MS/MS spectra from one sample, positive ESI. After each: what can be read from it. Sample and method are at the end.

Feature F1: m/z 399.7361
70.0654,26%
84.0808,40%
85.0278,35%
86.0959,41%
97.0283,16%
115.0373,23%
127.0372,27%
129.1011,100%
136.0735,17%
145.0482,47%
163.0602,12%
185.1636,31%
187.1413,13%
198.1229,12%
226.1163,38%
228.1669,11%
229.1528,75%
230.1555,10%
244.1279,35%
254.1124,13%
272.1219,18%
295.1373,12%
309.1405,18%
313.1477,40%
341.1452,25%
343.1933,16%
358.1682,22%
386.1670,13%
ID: By mass alone: 86.0959 C5H12N+, 85.0278 C4H5O2+, 84.0808 C5H10N+, 70.0654 C4H8N+. Commonly read as 86.0959 (leucine or isoleucine immonium), 84.0808 (lysine or pipecolate immonium), 70.0654 (proline immonium), though other structures fit. Observed at 2.8 min.

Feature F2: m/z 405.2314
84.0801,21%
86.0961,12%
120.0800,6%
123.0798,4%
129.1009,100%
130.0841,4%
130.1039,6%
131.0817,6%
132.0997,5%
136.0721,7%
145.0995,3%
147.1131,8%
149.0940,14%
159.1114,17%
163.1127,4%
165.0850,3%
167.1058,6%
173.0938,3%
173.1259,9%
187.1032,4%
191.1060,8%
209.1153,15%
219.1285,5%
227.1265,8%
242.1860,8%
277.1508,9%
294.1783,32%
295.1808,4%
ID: Best ion formula, uncertain: C17H33N4O7+. A better scan would help confirm this. Observed at 2.7 min.

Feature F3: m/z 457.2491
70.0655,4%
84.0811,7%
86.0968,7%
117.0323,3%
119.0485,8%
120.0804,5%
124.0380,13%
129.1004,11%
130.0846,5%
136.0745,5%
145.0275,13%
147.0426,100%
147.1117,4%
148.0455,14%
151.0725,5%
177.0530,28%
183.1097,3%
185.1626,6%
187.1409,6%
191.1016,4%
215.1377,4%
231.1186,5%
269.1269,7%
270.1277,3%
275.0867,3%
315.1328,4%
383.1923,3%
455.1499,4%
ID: By mass alone: 120.0804 C8H10N+, 86.0968 C5H12N+, 84.0811 C5H10N+. Observed at 2.8 min.

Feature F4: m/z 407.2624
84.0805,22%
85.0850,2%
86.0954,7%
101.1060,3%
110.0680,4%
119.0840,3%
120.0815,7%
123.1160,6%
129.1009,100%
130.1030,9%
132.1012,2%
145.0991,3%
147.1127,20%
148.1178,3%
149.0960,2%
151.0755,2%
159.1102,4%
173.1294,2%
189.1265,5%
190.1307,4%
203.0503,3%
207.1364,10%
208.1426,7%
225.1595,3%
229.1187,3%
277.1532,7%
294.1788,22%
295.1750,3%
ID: The ion is C21H35N4O4+. Observed at 2.7 min.

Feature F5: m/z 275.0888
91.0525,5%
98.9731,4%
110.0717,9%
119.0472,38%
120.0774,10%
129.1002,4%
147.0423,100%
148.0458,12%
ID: Tentative formulas, best first: C13H16NaO5+ 0.09. Observed at 2.8 min.

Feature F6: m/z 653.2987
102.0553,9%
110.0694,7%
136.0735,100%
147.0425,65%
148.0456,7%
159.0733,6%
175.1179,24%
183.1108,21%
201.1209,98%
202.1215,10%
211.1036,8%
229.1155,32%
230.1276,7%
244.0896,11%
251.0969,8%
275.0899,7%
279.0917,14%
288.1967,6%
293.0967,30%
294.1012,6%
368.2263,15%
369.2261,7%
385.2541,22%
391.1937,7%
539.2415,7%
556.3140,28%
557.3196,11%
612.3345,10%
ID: By mass alone: 102.0553 C4H8NO2+. Observed at 2.9 min.

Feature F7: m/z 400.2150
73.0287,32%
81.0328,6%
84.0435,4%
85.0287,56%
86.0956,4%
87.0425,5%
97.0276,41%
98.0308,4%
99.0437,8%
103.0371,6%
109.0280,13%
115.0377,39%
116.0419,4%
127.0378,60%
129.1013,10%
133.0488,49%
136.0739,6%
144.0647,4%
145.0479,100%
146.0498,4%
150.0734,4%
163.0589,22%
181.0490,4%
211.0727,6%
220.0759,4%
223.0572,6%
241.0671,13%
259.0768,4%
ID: C16H34NO10+; most likely C16H30O10 as [M+NH4]+. No structure assigned. Likely class: Fatty Acyls. Confidence 0.96. Observed at 2.8 min.
Peak formulas, by exact mass: 73.0287 C3H5O2+ | 81.0328 C5H5O+ | 85.0287 C4H5O2+ | 97.0276 C5H5O2+ | 99.0437 C5H7O2+ | 109.0280 C6H5O2+ | 127.0378 C6H7O3+ | 133.0488 C5H9O4+ | 163.0589 C6H11O5+ | 181.0490 C9H9O4+
Chance of each structure for C16H30O10 [M+NH4]+: CC(C)CCOC1OC(COC2OCC(O)C(O)C2O)C(O)C(O)C1O 0.10 | CCCCCOC1OC(COC2OCC(O)C(O)C2O)C(O)C(O)C1O (in silico) 0.08 | something else 0.82

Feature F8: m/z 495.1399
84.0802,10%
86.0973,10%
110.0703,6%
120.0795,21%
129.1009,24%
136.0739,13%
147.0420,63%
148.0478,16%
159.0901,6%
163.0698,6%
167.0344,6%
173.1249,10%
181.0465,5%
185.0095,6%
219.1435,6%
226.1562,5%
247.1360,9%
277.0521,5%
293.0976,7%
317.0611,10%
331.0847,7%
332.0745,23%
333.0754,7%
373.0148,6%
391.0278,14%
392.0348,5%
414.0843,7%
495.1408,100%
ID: By mass alone: 110.0703 C5H8N3+, 84.0802 C5H10N+. Commonly read as 84.0802 (lysine or pipecolate immonium), though other structures fit. Observed at 2.9 min.

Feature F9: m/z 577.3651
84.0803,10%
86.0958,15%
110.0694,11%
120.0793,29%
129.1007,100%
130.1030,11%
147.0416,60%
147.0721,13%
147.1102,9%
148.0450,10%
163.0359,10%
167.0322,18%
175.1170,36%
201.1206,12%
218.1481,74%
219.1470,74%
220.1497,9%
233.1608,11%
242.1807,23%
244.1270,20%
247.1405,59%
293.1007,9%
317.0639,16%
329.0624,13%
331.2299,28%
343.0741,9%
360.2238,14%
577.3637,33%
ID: By mass alone: 86.0958 C5H12N+, 84.0803 C5H10N+. Commonly read as 86.0958 (leucine or isoleucine immonium), though other structures fit. Observed at 2.8 min.

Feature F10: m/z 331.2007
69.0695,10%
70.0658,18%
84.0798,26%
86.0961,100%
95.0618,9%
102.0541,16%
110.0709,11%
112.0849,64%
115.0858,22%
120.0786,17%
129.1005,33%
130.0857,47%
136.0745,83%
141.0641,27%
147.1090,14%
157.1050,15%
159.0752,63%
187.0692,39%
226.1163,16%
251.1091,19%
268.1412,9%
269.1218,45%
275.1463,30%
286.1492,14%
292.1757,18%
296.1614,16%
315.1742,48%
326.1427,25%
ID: By mass alone: 115.0858 C5H11N2O+, 110.0709 C5H8N3+, 102.0541 C4H8NO2+, 86.0961 C5H12N+, 84.0798 C5H10N+, 70.0658 C4H8N+, 69.0695 C5H9+. Commonly read as 86.0961 (leucine or isoleucine immonium), 84.0798 (lysine or pipecolate immonium), 70.0658 (proline immonium), though other structures fit. Observed at 2.8 min.

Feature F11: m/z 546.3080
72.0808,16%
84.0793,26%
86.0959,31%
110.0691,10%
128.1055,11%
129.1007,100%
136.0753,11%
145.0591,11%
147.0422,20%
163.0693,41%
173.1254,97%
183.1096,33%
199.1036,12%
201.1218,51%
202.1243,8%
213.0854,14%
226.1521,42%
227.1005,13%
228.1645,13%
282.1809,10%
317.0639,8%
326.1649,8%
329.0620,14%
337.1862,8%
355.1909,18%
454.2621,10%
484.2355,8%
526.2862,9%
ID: By mass alone: 86.0959 C5H12N+, 72.0808 C4H10N+. Commonly read as 86.0959 (leucine or isoleucine immonium), though other structures fit. Observed at 3.0 min.

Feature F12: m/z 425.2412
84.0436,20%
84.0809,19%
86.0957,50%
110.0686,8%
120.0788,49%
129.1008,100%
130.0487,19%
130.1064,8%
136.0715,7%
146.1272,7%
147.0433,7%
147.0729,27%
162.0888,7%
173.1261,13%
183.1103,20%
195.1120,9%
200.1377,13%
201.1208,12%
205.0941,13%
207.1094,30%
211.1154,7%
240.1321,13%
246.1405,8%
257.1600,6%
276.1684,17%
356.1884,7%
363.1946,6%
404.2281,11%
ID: By mass alone: 86.0957 C5H12N+, 84.0809 C5H10N+, 84.0436 C4H6NO+. Commonly read as 86.0957 (leucine or isoleucine immonium), 84.0809 (lysine or pipecolate immonium), 84.0436 (glutamate or glutamine fragment), though other structures fit. Observed at 2.9 min.

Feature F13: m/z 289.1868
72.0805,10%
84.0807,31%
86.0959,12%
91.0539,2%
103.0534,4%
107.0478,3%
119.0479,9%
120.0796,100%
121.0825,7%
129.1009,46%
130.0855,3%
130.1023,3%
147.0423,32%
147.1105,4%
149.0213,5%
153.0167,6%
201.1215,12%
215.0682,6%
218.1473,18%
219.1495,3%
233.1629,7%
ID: By mass alone: 86.0959 C5H12N+, 84.0807 C5H10N+, 72.0805 C4H10N+. Commonly read as 84.0807 (lysine or pipecolate immonium), though other structures fit. Observed at 2.8 min.

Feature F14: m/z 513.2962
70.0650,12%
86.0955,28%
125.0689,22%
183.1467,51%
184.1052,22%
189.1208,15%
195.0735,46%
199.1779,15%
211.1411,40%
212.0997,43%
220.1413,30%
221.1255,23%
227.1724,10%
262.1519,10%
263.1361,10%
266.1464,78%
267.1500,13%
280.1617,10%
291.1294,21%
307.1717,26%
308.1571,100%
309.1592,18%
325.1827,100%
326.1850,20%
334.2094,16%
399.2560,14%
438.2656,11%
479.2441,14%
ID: Neutral losses: C2H5NO2 to 438.2656. By mass alone: 86.0955 C5H12N+, 70.0650 C4H8N+. Commonly read as 86.0955 (leucine or isoleucine immonium), though other structures fit. Observed at 3.0 min.

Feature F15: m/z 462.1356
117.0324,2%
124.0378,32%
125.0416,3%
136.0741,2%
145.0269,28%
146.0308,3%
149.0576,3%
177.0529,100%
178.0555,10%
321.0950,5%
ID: Not annotated. Observed at 2.8 min.

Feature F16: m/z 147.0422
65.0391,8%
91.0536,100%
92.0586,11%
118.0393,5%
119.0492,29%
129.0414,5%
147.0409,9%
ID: By mass alone: 118.0393 C6H4N3+, 91.0536 C7H7+, 65.0391 C5H5+. Commonly read as 91.0536 (benzyl or tropylium), though other structures fit. Observed at 2.9 min.

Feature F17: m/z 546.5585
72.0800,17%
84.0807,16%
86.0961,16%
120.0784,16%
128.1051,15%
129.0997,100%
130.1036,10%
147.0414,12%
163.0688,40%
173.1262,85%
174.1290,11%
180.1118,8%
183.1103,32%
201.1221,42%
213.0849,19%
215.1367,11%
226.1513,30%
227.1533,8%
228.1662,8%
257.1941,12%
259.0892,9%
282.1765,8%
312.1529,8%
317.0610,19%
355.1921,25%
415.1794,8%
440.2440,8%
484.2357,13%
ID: By mass alone: 86.0961 C5H12N+, 84.0807 C5H10N+, 72.0800 C4H10N+. Commonly read as 86.0961 (leucine or isoleucine immonium), 84.0807 (lysine or pipecolate immonium), though other structures fit. Observed at 3.0 min.

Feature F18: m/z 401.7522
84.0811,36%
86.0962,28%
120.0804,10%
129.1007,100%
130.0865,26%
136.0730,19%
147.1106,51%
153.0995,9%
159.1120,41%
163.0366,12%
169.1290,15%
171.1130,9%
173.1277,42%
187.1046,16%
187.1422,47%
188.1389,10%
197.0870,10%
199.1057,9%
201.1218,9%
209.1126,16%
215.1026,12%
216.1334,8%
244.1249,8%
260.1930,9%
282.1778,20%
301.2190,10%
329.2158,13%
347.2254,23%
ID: By mass alone: 130.0865 C6H12NO2+, 120.0804 C8H10N+, 86.0962 C5H12N+, 84.0811 C5H10N+. Commonly read as 86.0962 (leucine or isoleucine immonium), 84.0811 (lysine or pipecolate immonium), though other structures fit. Observed at 2.7 min.

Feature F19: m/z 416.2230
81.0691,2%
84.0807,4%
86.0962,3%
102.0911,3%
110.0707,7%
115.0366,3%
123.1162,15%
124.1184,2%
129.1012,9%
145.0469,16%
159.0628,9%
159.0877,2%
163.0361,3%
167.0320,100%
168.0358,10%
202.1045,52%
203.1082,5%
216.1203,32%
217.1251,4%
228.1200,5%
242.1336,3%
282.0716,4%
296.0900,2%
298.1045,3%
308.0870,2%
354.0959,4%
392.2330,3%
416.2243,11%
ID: By mass alone: 123.1162 C9H15+, 110.0707 C5H8N3+. Observed at 2.9 min.

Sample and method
Organism: Solanum tuberosum
Instrument: maXis
Preparation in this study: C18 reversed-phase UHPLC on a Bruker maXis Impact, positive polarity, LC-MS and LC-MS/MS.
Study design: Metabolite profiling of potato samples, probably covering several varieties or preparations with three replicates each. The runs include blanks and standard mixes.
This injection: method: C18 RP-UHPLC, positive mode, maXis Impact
Study: Food potato 2018
